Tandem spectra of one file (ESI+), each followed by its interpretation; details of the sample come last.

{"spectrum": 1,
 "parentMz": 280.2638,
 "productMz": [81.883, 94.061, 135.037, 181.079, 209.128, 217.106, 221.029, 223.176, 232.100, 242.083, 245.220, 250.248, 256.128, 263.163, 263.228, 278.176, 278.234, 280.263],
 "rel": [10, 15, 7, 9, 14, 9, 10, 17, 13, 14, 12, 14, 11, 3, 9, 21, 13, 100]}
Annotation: Best ion formula, uncertain: C18H34NO+. Another ion of the same compound would help confirm this. Some main peaks are unassigned, so the spectrum may be mixed. It comes off at 292 s.

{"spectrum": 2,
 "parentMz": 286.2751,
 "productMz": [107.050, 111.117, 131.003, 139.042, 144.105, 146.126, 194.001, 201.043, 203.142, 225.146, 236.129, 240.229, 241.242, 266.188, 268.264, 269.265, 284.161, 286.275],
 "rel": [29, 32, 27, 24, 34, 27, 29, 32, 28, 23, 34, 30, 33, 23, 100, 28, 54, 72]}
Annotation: Best ion formula, uncertain: C17H36NO2+. Some main peaks are unassigned, so the spectrum may be mixed. It comes off at 307 s.

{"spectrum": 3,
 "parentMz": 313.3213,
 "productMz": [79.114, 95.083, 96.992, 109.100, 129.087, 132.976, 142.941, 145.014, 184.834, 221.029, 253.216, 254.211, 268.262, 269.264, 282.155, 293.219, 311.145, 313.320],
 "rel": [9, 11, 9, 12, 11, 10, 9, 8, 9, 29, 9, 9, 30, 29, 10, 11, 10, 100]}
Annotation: Best ion formula, uncertain: C19H41N2O+. A better scan would help confirm this. It comes off at 320 s.

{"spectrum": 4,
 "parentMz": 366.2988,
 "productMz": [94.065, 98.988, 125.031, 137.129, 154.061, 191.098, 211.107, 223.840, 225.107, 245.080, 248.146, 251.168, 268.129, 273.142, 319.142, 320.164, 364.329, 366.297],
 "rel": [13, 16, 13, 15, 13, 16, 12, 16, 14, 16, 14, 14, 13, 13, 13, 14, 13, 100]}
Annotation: Ion formula C20H41NNaO3+; adduct and structure open. Another ion of the same compound would help confirm this. It comes off at 324 s.

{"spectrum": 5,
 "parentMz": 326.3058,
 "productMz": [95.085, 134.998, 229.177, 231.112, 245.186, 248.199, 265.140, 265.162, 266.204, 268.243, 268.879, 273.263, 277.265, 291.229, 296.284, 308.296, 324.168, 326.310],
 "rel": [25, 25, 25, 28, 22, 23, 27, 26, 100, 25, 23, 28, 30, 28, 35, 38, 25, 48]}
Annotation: Best ion formula, uncertain: C20H40NO2+. Some main peaks are unassigned, so the spectrum may be mixed. It comes off at 325 s.

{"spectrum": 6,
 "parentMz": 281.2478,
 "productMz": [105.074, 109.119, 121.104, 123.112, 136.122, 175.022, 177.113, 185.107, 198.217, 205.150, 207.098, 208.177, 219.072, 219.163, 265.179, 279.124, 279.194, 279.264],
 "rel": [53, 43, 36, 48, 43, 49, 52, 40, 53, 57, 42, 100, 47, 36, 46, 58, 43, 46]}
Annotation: Best ion formula, uncertain: C18H33O2+. Another ion of the same compound would help confirm this. Some main peaks are unassigned, so the spectrum may be mixed. It comes off at 334 s.

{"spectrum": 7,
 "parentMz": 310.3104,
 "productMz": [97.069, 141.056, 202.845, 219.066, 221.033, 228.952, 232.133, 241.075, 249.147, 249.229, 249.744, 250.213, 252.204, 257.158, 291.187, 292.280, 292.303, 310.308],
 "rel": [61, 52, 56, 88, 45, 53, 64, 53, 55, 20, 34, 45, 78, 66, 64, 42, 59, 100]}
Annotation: Best ion formula, uncertain: C20H40NO+. Another ion of the same compound would help confirm this. Some main peaks are unassigned, so the spectrum may be mixed. It comes off at 364 s.

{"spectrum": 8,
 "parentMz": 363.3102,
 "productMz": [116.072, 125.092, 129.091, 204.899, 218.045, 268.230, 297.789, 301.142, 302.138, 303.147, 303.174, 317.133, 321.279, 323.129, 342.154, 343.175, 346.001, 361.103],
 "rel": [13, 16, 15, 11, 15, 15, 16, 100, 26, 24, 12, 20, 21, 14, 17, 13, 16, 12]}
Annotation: Best ion formula, uncertain: C20H43O5+. A better scan would help confirm this. Some main peaks are unassigned, so the spectrum may be mixed. It comes off at 385 s.

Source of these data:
Source: Homo sapiens
Mass spectrometer: maXis
Sample: extract: ethanol-water (1:1); method: electrospray ionization (positive), C18 reverse phase, maXis Impact; clinical group: healthy; material: skin swab
Study: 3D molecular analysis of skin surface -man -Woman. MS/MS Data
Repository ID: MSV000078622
